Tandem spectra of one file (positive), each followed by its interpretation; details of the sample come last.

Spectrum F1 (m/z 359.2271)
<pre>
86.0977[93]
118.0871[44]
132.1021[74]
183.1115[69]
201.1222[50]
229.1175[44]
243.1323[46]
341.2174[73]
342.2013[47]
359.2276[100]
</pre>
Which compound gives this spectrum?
Ion C16H31N4O5+, likely [M+H]+ of C16H30N4O5; structure open. RT = 2.1 min

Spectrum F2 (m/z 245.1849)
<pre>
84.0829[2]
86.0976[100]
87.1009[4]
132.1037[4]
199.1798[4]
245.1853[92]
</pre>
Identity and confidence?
Ion C12H25N2O3+, likely [M+H]+ of C12H24N2O3; structure open. Likely class: Carboxylic acids and derivatives. A better scan would help confirm this. RT = 2.2 min.
Peak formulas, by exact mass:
- m/z 86.0976 C5H12N+
- m/z 245.1853 C12H25N2O3+ precursor
Possible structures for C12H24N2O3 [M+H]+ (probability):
- Leucylleucine, CC(C)CC(N)C(=O)NC(CC(C)C)C(=O)O, p=0.06
- H-Leu-Ile-OH, CCC(C)C(NC(=O)C(N)CC(C)C)C(=O)O, p=0.06
- other, p=0.88

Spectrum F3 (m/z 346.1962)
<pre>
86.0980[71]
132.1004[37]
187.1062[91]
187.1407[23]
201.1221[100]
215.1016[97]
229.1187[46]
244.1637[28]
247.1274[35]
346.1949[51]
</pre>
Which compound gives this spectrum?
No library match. No confident formula. RT = 2.2 min

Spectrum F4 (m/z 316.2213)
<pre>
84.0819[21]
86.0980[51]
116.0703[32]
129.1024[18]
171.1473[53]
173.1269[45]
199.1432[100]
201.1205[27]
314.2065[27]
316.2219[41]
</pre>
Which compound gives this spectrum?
Tentative composition C15H30N3O4+. A better scan would help confirm this. RT = 2.0 min

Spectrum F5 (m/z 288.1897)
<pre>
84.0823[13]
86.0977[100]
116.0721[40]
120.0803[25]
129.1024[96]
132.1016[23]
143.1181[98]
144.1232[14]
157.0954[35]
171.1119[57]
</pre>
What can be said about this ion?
Tentative composition C13H26N3O4+. A better scan would help confirm this. RT = 2.1 min

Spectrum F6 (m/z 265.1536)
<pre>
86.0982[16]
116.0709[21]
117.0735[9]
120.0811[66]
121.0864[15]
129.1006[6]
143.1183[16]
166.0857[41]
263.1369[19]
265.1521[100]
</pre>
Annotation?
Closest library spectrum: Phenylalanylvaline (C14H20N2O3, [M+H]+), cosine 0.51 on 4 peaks; too weak to name it. Candidate ion formulas, none certain: C14H21N2O3+ (score 0.80, explains 52%). Top candidate: [M+H]+ of C14H20N2O3. If C14H21N2O3+: fragment formulas: 166.0857 C9H12NO2+, 143.1183 C7H15N2O+, 120.0811 C8H10N+, 116.0709 C5H10NO2+. RT = 2.1 min

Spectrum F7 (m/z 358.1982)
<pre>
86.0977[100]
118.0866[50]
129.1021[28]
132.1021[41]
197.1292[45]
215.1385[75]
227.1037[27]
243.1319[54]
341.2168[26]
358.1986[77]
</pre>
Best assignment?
Tentative composition C16H28N3O6+. RT = 2.1 min.
Peak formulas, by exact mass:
- m/z 118.0866 C5H12NO2+
- m/z 129.1021 C6H13N2O+
- m/z 132.1021 C6H14NO2+
- m/z 197.1292 C10H17N2O2+
- m/z 215.1385 C10H19N2O3+
- m/z 227.1037 C10H15N2O4+
- m/z 358.1986 C16H28N3O6+ precursor

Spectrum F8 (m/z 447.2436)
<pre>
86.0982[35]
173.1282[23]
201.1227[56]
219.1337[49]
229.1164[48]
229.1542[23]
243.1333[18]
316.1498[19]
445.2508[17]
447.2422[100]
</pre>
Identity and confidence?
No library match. No confident formula. RT = 2.1 min

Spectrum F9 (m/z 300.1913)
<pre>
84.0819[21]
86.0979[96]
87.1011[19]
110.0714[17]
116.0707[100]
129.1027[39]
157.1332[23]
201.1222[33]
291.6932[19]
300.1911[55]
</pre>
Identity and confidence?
Composition C14H26N3O4+; not identified further. A better scan would help confirm this. RT = 2.0 min

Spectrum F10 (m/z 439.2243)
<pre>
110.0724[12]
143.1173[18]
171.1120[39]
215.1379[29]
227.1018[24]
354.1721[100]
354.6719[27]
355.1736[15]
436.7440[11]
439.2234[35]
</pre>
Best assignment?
Tentative composition C17H32N6NaO6+. Another ion of the same compound would help confirm this. RT = 1.9 min

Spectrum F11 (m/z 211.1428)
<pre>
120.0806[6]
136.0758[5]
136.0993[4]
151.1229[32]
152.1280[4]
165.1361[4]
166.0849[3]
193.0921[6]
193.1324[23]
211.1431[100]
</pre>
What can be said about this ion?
Tentative composition C11H19N2O2+. RT = 2.0 min.
Peak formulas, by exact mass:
- m/z 120.0806 C8H10N+ (loss of C3H9NO2)
- m/z 136.0758 C8H10NO+ (loss of C3H9NO)
- m/z 136.0993 C8H12N2+•
- m/z 151.1229 C9H15N2+ (loss of C2H4O2)
- m/z 211.1431 C11H19N2O2+ precursor

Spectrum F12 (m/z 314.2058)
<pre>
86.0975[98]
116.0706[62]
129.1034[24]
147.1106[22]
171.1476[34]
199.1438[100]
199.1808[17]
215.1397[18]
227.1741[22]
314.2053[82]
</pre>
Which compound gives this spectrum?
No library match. Candidate ion formulas, none certain: C15H28N3O4+ (score 0.09, explains 53%). By mass alone: 116.0706 C5H10NO2+, 86.0975 C5H12N+. RT = 2.0 min

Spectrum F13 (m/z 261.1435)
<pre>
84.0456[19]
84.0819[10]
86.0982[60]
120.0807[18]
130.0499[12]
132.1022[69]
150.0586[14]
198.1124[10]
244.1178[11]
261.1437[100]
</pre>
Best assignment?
Tentatively gamma-Glutamylleucine, CC(C)CC(NC(=O)CCC(N)C(=O)O)C(=O)O or a related isomer (C11H20N2O5, [M+H]+). Likely class: Carboxylic acids and derivatives. A better scan would help confirm this. RT = 1.9 min.
Peak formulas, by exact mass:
- m/z 84.0819 C5H10N+
- m/z 120.0807 C8H10N+
- m/z 130.0499 C5H8NO3+
- m/z 132.1022 C6H14NO2+
- m/z 198.1124 C10H16NO3+ (loss of CH5NO2)
- m/z 244.1178 C11H18NO5+ (loss of NH3)
- m/z 261.1437 C11H21N2O5+ precursor
Possible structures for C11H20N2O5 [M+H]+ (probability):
- gamma-Glutamylleucine, CC(C)CC(NC(=O)CCC(N)C(=O)O)C(=O)O, p=0.37
- gamma-Glu-Ile, CCC(C)C(NC(=O)CCC(N)C(=O)O)C(=O)O, p=0.17
- 2-[[(4S)-4-amino-4-carboxybutanoyl]amino]hexanoic acid, CCCCC(NC(=O)CCC(N)C(=O)O)C(=O)O, p=0.05
- Glu-Leu, CC(C)CC(NC(=O)C(N)CCC(=O)O)C(=O)O, p=0.03
- other, p=0.38

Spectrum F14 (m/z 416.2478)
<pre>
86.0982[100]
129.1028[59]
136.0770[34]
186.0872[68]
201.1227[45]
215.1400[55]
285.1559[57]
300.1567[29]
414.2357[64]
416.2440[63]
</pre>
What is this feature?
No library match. No confident formula. By mass alone: 129.1028 C6H13N2O+. RT = 2.1 min

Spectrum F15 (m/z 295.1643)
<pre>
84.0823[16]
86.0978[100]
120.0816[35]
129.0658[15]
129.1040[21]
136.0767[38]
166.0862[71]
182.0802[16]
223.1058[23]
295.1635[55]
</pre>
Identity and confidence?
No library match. No confident formula. By mass alone: 136.0767 C8H10NO+, 129.0658 C5H9N2O2+, 120.0816 C8H10N+. RT = 1.9 min

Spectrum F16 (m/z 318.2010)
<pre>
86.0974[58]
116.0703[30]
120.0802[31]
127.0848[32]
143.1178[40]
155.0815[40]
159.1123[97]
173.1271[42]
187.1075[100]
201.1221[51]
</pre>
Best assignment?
Ion C14H28N3O5+, likely [M+H]+ of C14H27N3O5; structure open. A better scan would help confirm this. RT = 2.2 min.
Peak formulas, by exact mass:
- m/z 86.0974 C5H12N+
- m/z 116.0703 C5H10NO2+
- m/z 120.0802 C8H10N+
- m/z 143.1178 C7H15N2O+
- m/z 155.0815 C7H11N2O2+
- m/z 159.1123 C7H15N2O2+
- m/z 187.1075 C8H15N2O3+

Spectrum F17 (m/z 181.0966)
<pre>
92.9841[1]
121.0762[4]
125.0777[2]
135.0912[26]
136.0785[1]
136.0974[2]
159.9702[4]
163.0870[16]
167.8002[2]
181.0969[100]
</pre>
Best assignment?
Tentative composition C9H13N2O2+. A better scan would help confirm this. RT = 2.2 min.
Peak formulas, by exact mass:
- m/z 121.0762 C7H9N2+ (loss of C2H4O2)
- m/z 135.0912 C8H11N2+ (loss of CH2O2)
- m/z 163.0870 C9H11N2O+ (loss of H2O)
- m/z 181.0969 C9H13N2O2+ precursor

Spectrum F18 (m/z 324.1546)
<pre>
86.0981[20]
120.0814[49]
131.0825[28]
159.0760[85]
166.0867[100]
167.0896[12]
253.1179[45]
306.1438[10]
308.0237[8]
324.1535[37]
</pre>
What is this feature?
[M+H]+ of C15H21N3O5; probably Ala-Ser-Phe, CC(N)C(=O)NC(CO)C(=O)NC(Cc1ccccc1)C(=O)O or a near isomer. RT = 1.9 min.
Peak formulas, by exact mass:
- m/z 120.0814 C8H10N+
- m/z 131.0825 C5H11N2O2+
- m/z 159.0760 C6H11N2O3+
- m/z 166.0867 C9H12NO2+
- m/z 253.1179 C12H17N2O4+ (loss of C3H5NO)
- m/z 306.1438 C15H20N3O4+ (loss of H2O)
- m/z 324.1535 C15H22N3O5+ precursor
Possible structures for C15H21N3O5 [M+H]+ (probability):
- Ala-Ser-Phe, CC(N)C(=O)NC(CO)C(=O)NC(Cc1ccccc1)C(=O)O, p=0.74
- other, p=0.26

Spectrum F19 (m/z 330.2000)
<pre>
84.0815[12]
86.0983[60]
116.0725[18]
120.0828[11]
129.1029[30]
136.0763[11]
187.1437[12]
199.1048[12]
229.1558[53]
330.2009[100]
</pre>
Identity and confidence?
Ion C15H28N3O5+, likely [M+H]+ of C15H27N3O5; structure open. A better scan would help confirm this. RT = 2.0 min.
Peak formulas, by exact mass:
- m/z 84.0815 C5H10N+
- m/z 129.1029 C6H13N2O+
- m/z 136.0763 C8H10NO+
- m/z 187.1437 C9H19N2O2+
- m/z 229.1558 C11H21N2O3+
- m/z 330.2009 C15H28N3O5+ precursor
Possible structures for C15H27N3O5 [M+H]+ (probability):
- Thr-Ile-Pro, CCC(C)C(NC(=O)C(N)C(C)O)C(=O)N1CCCC1C(=O)O, p=0.05
- Thr-Leu-Pro, CC(C)CC(NC(=O)C(N)C(C)O)C(=O)N1CCCC1C(=O)O, p=0.04
- Ile-Thr-Pro, CCC(C)C(N)C(=O)NC(C(=O)N1CCCC1C(=O)O)C(C)O, p=0.03
- Leu-Thr-Pro, CC(C)CC(N)C(=O)NC(C(=O)N1CCCC1C(=O)O)C(C)O, p=0.03
- other, p=0.85

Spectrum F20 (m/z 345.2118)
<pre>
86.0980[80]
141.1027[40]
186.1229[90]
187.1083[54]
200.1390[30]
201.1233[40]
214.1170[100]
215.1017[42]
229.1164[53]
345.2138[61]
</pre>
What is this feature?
Composition C15H29N4O5+; not identified further. A better scan would help confirm this. RT = 2.1 min

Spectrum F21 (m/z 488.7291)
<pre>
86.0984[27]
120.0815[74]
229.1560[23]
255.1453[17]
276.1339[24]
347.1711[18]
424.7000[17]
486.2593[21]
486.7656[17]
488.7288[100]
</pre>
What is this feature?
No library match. No confident formula. By mass alone: 120.0815 C8H10N+. RT = 2.0 min

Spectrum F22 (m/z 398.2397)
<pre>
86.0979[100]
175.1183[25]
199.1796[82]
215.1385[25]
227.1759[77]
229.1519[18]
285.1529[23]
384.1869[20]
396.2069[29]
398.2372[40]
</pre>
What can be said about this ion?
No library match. No confident formula. RT = 2.1 min

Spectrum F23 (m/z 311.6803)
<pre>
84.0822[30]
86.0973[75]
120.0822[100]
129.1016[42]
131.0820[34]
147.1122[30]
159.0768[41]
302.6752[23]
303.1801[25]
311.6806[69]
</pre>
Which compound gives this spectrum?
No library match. No confident formula. By mass alone: 86.0973 C5H12N+. RT = 2.1 min

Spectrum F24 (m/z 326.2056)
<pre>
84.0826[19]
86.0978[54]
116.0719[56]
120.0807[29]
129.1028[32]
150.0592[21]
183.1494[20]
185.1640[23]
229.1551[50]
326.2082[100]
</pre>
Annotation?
Tentative composition C16H28N3O4+. A better scan would help confirm this. RT = 2.0 min

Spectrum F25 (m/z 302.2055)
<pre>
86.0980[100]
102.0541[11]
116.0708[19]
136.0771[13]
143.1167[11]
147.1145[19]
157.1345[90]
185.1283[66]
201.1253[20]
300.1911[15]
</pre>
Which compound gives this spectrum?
Ion C14H28N3O4+, likely [M+H]+ of C14H27N3O4; structure open. A better scan would help confirm this. RT = 2.1 min.
Peak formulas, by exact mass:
- m/z 116.0708 C5H10NO2+
- m/z 157.1345 C8H17N2O+
- m/z 185.1283 C9H17N2O2+
Possible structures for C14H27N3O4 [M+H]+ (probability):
- Ala-Leu-Val, CC(C)CC(NC(=O)C(C)N)C(=O)NC(C(=O)O)C(C)C, p=0.16
- Ala-Ile-Val, CCC(C)C(NC(=O)C(C)N)C(=O)NC(C(=O)O)C(C)C, p=0.08
- Ala-Val-Leu, CC(C)CC(NC(=O)C(NC(=O)C(C)N)C(C)C)C(=O)O, p=0.03
- other, p=0.73

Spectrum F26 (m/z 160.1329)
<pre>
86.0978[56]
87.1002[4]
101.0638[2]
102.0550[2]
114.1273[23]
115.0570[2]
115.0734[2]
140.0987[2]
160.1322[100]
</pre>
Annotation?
Composition C8H18NO2+; not identified further. A better scan would help confirm this. RT = 2.2 min

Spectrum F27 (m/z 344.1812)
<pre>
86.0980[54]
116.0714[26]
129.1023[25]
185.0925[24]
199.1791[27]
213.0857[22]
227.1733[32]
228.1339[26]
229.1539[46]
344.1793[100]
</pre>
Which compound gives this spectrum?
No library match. No confident formula. By mass alone: 116.0714 C5H10NO2+. RT = 2.0 min

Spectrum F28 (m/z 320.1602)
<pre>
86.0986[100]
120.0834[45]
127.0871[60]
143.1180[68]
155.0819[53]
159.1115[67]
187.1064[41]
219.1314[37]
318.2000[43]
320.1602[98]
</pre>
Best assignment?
Composition C16H22N3O4+; not identified further. A better scan would help confirm this. RT = 2.2 min

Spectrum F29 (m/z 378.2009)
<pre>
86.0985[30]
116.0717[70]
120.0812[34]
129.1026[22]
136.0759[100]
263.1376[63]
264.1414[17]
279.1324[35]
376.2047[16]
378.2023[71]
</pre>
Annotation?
Ion C19H28N3O5+, likely [M+H]+ of C19H27N3O5; structure open. A better scan would help confirm this. RT = 2.0 min.
Peak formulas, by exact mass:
- m/z 116.0717 C5H10NO2+
- m/z 120.0812 C8H10N+
- m/z 129.1026 C6H13N2O+
- m/z 136.0759 C8H10NO+
- m/z 378.2023 C19H28N3O5+ precursor
Possible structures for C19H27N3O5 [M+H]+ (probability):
- Val-Tyr-Pro, CC(C)C(N)C(=O)NC(Cc1ccc(O)cc1)C(=O)N1CCCC1C(=O)O, p=0.12
- Tyr-Val-Pro, CC(C)C(NC(=O)C(N)Cc1ccc(O)cc1)C(=O)N1CCCC1C(=O)O, p=0.04
- other, p=0.84

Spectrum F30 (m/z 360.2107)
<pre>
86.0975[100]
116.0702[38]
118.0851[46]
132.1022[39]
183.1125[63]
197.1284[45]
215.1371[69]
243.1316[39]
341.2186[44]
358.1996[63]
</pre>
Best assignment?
Tentative composition C16H30N3O6+. A better scan would help confirm this. RT = 2.1 min

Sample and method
Organism or sample type: Mus musculus
Mass spectrometer: maXis
Run details: extract: ethanol-water (9:1); material: feces; time: 5 months; treatment: high-fat diet; health: NASH driven HCC, TGFbrko; method: reverse phase C18, ESI positive, maXis Impact HD; strain: FVB; antibiotics: none
Title: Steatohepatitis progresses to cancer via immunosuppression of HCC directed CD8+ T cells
